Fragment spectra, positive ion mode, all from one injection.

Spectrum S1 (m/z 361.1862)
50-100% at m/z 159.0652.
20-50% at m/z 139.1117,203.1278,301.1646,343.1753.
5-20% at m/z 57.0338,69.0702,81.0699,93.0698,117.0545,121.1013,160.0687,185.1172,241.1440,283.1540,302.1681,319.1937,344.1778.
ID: Tentative composition C17H29O8+. Observed at 332 s.
Peak formulas, by exact mass: 57.0338 C3H5O+; 69.0702 C5H9+; 81.0699 C6H9+; 93.0698 C7H9+; 117.0545 C5H9O3+; 121.1013 C9H13+; 139.1117 C9H15O+; 159.0652 C7H11O4+; 185.1172 C10H17O3+; 203.1278 C10H19O4+; 241.1440 C13H21O4+; 283.1540 C15H23O5+; 301.1646 C15H25O6+; 343.1753 C17H27O7+

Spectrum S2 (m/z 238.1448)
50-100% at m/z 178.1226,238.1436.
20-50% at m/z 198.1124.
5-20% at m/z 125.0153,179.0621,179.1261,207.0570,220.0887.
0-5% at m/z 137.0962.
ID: Ion C13H20NO3+, likely [M+H]+ of C13H19NO3; structure open. Observed at 318 s.
Peak formulas, by exact mass: 178.1226 C11H16NO+; 198.1124 C10H16NO3+; 238.1436 C13H20NO3+ precursor

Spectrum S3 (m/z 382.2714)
50-100% at m/z 266.2844,284.2950.
20-50% at m/z 382.2700.
5-20% at m/z 67.0552,69.0708,81.0708,83.0856,95.0856,97.1013,109.1013,111.1169,265.2732,267.2884,285.2983,364.2611.
0-5% at m/z 57.0709,70.0661,123.1169.
ID: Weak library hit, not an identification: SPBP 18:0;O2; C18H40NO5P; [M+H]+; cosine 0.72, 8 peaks. Ranked ion formulas (unconfirmed): C18H41NO5P+, score 0.67. If right, neutral C18H40NO5P, [M+H]+. Under C18H41NO5P+: peaks explained: 364.2611 C18H39NO4P+, 284.2950 C18H38NO+, 111.1169 C8H15+, 109.1013 C8H13+, 97.1013 C7H13+, 95.0856 C7H11+, 83.0856 C6H11+, 81.0708 C6H9+, 70.0661 C4H8N+, 69.0708 C5H9+, 67.0552 C5H7+. Precursor loses H3PO4 to 284.2950. Observed at 363 s.

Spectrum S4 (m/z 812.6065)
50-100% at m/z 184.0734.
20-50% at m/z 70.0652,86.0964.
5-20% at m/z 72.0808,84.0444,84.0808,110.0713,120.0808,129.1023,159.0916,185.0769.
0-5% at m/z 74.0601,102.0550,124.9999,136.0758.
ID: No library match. No formula scored well. Small ions: 159.0916 C10H11N2+, 129.1023 C6H13N2O+, 120.0808 C8H10N+, 110.0713 C5H8N3+, 86.0964 C5H12N+, 84.0808 C5H10N+, 84.0444 C4H6NO+, 72.0808 C4H10N+, 70.0652 C4H8N+. Observed at 349 s.

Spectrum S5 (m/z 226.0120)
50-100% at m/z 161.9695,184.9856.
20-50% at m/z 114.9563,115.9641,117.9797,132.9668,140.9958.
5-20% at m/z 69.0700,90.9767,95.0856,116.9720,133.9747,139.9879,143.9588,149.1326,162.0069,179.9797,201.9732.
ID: Likely inorganic or metal-containing ion. Observed at 370 s.

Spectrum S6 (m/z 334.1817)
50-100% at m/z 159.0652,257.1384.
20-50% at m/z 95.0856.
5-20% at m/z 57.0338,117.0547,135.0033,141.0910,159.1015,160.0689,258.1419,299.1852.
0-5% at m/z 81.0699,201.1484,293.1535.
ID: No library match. No formula scored well. Small ions: 141.0910 C8H13O2+, 117.0547 C5H9O3+, 95.0856 C7H11+, 57.0338 C3H5O+. Observed at 315 s.

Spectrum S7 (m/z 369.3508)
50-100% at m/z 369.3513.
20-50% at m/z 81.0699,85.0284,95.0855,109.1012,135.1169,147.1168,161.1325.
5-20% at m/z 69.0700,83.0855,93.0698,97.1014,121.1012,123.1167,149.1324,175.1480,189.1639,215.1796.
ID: Tentatively 5-beta-cholestan-3-beta,6-beta-diol, CC(C)CCCC(C)C1CCC2C3CC(O)C4CC(O)CCC4(C)C3CCC12C or a related isomer (C27H48O2, [M+H-2H2O]+). Observed at 336 s.
Peak formulas, by exact mass: 69.0700 C5H9+; 81.0699 C6H9+; 83.0855 C6H11+; 93.0698 C7H9+; 95.0855 C7H11+; 97.1014 C7H13+; 109.1012 C8H13+; 121.1012 C9H13+; 123.1167 C9H15+; 135.1169 C10H15+; 147.1168 C11H15+; 149.1324 C11H17+; 161.1325 C12H17+; 175.1480 C13H19+; 189.1639 C14H21+; 215.1796 C16H23+; 369.3513 C27H45+ precursor
Chance of each structure: Cholesterol, CC(C)CCCC(C)C1CCC2C3CC=C4CC(O)CCC4(C)C3CCC12C as [M+H-H2O]+ 0.30; 5-beta-cholestan-3-beta,6-beta-diol, CC(C)CCCC(C)C1CCC2C3CC(O)C4CC(O)CCC4(C)C3CCC12C as [M+H-2H2O]+ 0.05; none of these 0.65

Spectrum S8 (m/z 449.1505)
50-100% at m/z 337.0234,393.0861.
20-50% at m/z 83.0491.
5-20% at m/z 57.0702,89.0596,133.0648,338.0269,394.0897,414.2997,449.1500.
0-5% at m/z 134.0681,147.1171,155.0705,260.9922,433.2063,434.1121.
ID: Tentatively CC(C)(C)c1ccc(OP2(=O)OCC3(COP(=O)(O)OC3)CO2)c(C(C)(C)C)c1 (C19H30O8P2, [M+H]+). Observed at 342 s.
Peak formulas, by exact mass: 57.0702 C4H9+; 83.0491 C5H7O+; 89.0596 C4H9O2+; 133.0648 C9H9O+; 260.9922 C5H11O8P2+; 337.0234 C11H15O8P2+; 393.0861 C15H23O8P2+; 449.1500 C19H31O8P2+ precursor
Chance of each structure for C19H30O8P2 [M+H]+: CC(C)(C)c1ccc(OP2(=O)OCC3(COP(=O)(O)OC3)CO2)c(C(C)(C)C)c1 0.52; none of these 0.48

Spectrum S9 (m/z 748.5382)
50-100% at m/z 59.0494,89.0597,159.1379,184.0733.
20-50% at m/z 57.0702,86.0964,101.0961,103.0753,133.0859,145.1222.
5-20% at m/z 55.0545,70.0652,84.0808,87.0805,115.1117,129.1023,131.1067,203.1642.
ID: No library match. No formula scored well. Small ions: 159.1379 C9H19O2+, 145.1222 C8H17O2+, 133.0859 C6H13O3+, 131.1067 C7H15O2+, 129.1023 C6H13N2O+, 115.1117 C7H15O+, 103.0753 C5H11O2+, 101.0961 C6H13O+, 89.0597 C4H9O2+, 87.0805 C5H11O+, 86.0964 C5H12N+, 84.0808 C5H10N+, 70.0652 C4H8N+, 59.0494 C3H7O+, 57.0702 C4H9+, 55.0545 C4H7+. Observed at 376 s.

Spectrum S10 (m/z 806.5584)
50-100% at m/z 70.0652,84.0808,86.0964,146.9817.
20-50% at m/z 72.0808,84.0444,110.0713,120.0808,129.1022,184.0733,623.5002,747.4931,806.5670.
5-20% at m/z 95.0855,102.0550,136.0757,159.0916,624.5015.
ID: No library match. No formula scored well. Small ions: 159.0916 C10H11N2+, 136.0757 C8H10NO+, 129.1022 C6H13N2O+, 120.0808 C8H10N+, 110.0713 C5H8N3+, 102.0550 C4H8NO2+, 95.0855 C7H11+, 86.0964 C5H12N+, 84.0808 C5H10N+, 84.0444 C4H6NO+, 72.0808 C4H10N+, 70.0652 C4H8N+. Observed at 359 s.

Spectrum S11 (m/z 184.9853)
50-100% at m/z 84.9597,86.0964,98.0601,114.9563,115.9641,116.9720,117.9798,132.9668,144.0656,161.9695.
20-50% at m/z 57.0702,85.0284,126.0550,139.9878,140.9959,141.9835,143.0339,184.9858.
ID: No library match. No formula scored well. Precursor loses CO2 to 140.9959. Observed at 377 s.

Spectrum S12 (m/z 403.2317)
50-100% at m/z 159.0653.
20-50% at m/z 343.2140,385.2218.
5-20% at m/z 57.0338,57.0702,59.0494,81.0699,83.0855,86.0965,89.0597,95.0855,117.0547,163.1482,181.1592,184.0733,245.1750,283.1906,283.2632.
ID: Tentative composition C20H35O8+. Observed at 390 s.
Peak formulas, by exact mass: 57.0338 C3H5O+; 57.0702 C4H9+; 59.0494 C3H7O+; 81.0699 C6H9+; 83.0855 C6H11+; 89.0597 C4H9O2+; 95.0855 C7H11+; 117.0547 C5H9O3+; 159.0653 C7H11O4+; 163.1482 C12H19+; 181.1592 C12H21O+; 184.0733 C9H12O4+•; 245.1750 C13H25O4+; 283.1906 C16H27O4+; 385.2218 C20H33O7+

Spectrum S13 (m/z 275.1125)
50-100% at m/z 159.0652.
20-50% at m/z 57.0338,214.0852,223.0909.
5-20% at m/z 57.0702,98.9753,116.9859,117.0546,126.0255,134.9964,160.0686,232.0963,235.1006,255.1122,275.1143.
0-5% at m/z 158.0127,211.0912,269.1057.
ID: Ion C12H19O7+, likely [M+H]+ of C12H18O7; structure open. Observed at 369 s.
Peak formulas, by exact mass: 57.0338 C3H5O+; 57.0702 C4H9+; 117.0546 C5H9O3+; 159.0652 C7H11O4+; 275.1143 C12H19O7+ precursor
Chance of each structure for C12H18O7 [M+H]+: 2,3-diacetyloxypropyl 4-oxopentanoate, CC(=O)CCC(=O)OCC(COC(C)=O)OC(C)=O 0.08; CC(=O)CCC(=O)OC(COC(C)=O)COC(C)=O (in silico) 0.05; none of these 0.87

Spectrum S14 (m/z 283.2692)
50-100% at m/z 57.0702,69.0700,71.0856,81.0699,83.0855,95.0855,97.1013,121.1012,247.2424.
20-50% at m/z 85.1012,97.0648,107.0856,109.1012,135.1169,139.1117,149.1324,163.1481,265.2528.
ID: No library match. No formula scored well. Small ions: 83.0855 C6H11+, 81.0699 C6H9+, 71.0856 C5H11+, 69.0700 C5H9+, 57.0702 C4H9+. Observed at 313 s.

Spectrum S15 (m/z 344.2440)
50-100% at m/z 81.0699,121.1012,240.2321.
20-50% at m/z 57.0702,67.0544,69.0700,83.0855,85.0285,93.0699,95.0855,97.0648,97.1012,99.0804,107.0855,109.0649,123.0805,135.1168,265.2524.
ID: Tentative composition C18H34NO5+. Observed at 323 s.
Peak formulas, by exact mass: 57.0702 C4H9+; 67.0544 C5H7+; 69.0700 C5H9+; 81.0699 C6H9+; 83.0855 C6H11+; 85.0285 C4H5O2+; 93.0699 C7H9+; 95.0855 C7H11+; 97.0648 C6H9O+; 97.1012 C7H13+; 99.0804 C6H11O+; 107.0855 C8H11+; 109.0649 C7H9O+; 121.1012 C9H13+; 123.0805 C8H11O+; 135.1168 C10H15+; 240.2321 C15H30NO+

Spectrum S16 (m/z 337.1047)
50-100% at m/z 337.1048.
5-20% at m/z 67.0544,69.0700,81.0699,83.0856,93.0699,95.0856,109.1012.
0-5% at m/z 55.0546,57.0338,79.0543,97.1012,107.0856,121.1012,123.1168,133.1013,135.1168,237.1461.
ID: Ion C18H18NaO5+, likely [M+Na]+ of C18H18O5; structure open. Observed at 382 s.
Peak formulas, by exact mass: 55.0546 C4H7+; 57.0338 C3H5O+; 67.0544 C5H7+; 69.0700 C5H9+; 79.0543 C6H7+; 81.0699 C6H9+; 83.0856 C6H11+; 93.0699 C7H9+; 95.0856 C7H11+; 97.1012 C7H13+; 107.0856 C8H11+; 109.1012 C8H13+; 121.1012 C9H13+; 133.1013 C10H13+; 135.1168 C10H15+; 337.1048 C18H18NaO5+ precursor

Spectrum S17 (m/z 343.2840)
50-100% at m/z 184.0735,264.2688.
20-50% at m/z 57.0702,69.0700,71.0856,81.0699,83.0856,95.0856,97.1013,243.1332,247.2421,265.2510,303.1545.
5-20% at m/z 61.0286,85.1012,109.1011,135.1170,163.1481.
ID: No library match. No formula scored well. Small ions: 135.1170 C10H15+, 109.1011 C8H13+, 97.1013 C7H13+, 95.0856 C7H11+, 85.1012 C6H13+, 83.0856 C6H11+, 81.0699 C6H9+, 71.0856 C5H11+, 69.0700 C5H9+, 61.0286 C2H5O2+, 57.0702 C4H9+. Observed at 381 s.

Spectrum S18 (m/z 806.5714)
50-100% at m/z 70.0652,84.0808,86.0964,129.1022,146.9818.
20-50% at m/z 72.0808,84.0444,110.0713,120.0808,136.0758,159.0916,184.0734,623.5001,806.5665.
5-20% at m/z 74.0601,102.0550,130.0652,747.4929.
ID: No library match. No formula scored well. Small ions: 159.0916 C10H11N2+, 136.0758 C8H10NO+, 130.0652 C9H8N+, 129.1022 C6H13N2O+, 120.0808 C8H10N+, 110.0713 C5H8N3+, 102.0550 C4H8NO2+, 86.0964 C5H12N+, 84.0808 C5H10N+, 84.0444 C4H6NO+, 74.0601 C3H8NO+, 72.0808 C4H10N+, 70.0652 C4H8N+. Observed at 349 s.

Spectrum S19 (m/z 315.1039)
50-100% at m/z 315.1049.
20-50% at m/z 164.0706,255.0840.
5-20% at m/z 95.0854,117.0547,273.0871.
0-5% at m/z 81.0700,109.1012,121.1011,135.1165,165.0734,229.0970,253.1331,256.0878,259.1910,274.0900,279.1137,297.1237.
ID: Tentative composition C12H20NaO8+. A better scan would help confirm this. Observed at 328 s.

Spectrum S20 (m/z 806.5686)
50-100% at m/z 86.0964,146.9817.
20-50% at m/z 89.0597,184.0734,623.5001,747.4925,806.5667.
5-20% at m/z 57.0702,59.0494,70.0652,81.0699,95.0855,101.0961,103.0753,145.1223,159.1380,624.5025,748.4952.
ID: Tentative composition C46H81NO8P+. Class: Glycerophospholipids. Observed at 389 s.
Peak formulas, by exact mass: 57.0702 C4H9+; 59.0494 C3H7O+; 70.0652 C4H8N+; 81.0699 C6H9+; 86.0964 C5H12N+; 95.0855 C7H11+; 101.0961 C6H13O+; 103.0753 C5H11O2+; 145.1223 C8H17O2+; 159.1380 C9H19O2+; 184.0734 C5H15NO4P+; 623.5001 C34H72O7P+; 747.4925 C43H72O8P+; 806.5667 C46H81NO8P+ precursor

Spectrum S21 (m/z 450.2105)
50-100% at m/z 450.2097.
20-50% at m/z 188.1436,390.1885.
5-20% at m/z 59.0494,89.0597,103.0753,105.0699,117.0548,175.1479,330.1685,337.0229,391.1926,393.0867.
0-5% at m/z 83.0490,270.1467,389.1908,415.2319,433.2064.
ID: Tentative composition C21H33NNaO8+. Observed at 348 s.
Peak formulas, by exact mass: 59.0494 C3H7O+; 83.0490 C5H7O+; 89.0597 C4H9O2+; 103.0753 C5H11O2+; 105.0699 C8H9+; 117.0548 C5H9O3+; 175.1479 C13H19+; 188.1436 C13H18N+; 270.1467 C15H21NNaO2+; 390.1885 C19H29NNaO6+; 433.2064 C21H32NNaO7+•; 450.2097 C21H33NNaO8+ precursor

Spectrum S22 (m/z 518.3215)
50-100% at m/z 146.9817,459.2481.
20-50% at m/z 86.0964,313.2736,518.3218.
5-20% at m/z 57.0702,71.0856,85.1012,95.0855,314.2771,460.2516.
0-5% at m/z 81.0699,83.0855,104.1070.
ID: Likely the lipid LPC 16:0 (C24H50NO7P, [M+Na]+). Observed at 388 s.
Peak formulas, by exact mass: 57.0702 C4H9+; 71.0856 C5H11+; 85.1012 C6H13+; 86.0964 C5H12N+; 95.0855 C7H11+; 104.1070 C5H14NO+; 146.9817 C2H5NaO4P+; 313.2736 C19H37O3+; 459.2481 C21H41NaO7P+; 518.3218 C24H50NNaO7P+ precursor

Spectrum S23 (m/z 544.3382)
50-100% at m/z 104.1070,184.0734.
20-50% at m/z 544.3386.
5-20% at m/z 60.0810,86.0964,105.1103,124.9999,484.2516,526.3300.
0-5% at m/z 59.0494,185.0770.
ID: A weak lead: LPC 20:4, C28H50NO7P, [M+H]+. Observed at 390 s.
Peak formulas, by exact mass: 60.0810 C3H10N+; 86.0964 C5H12N+; 104.1070 C5H14NO+; 124.9999 C2H6O4P+; 184.0734 C5H15NO4P+; 526.3300 C28H49NO6P+; 544.3386 C28H51NO7P+ precursor

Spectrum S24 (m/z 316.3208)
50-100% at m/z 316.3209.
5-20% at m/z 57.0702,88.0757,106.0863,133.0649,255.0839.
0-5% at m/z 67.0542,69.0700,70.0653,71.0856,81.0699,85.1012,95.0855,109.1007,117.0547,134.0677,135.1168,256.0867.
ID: Tentative composition C19H42NO2+. Observed at 361 s.
Peak formulas, by exact mass: 57.0702 C4H9+; 67.0542 C5H7+; 69.0700 C5H9+; 70.0653 C4H8N+; 71.0856 C5H11+; 81.0699 C6H9+; 85.1012 C6H13+; 88.0757 C4H10NO+; 95.0855 C7H11+; 106.0863 C4H12NO2+; 109.1007 C8H13+; 135.1168 C10H15+; 316.3209 C19H42NO2+ precursor
Chance of each structure for C19H38O2 [M+NH4]+: FA 19:0, CCCCCCCCCCCCCCCCCCC(=O)O 0.30; Methyl stearate, CCCCCCCCCCCCCCCCCC(=O)OC 0.12; none of these 0.58

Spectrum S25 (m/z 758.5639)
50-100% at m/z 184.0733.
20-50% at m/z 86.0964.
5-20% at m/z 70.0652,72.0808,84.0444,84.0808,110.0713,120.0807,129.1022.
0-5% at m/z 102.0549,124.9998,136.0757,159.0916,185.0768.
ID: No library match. No formula scored well. Small ions: 129.1022 C6H13N2O+, 120.0807 C8H10N+, 110.0713 C5H8N3+, 86.0964 C5H12N+, 84.0808 C5H10N+, 84.0444 C4H6NO+, 72.0808 C4H10N+, 70.0652 C4H8N+. Observed at 326 s.

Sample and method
Instrument: Q Exactive
Preparation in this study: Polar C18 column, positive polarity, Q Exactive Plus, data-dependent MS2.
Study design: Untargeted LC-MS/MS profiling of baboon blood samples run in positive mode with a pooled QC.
Method: Polar C18, positive polarity, Q Exactive Plus, ddMS2
Run type: pooled QC
Data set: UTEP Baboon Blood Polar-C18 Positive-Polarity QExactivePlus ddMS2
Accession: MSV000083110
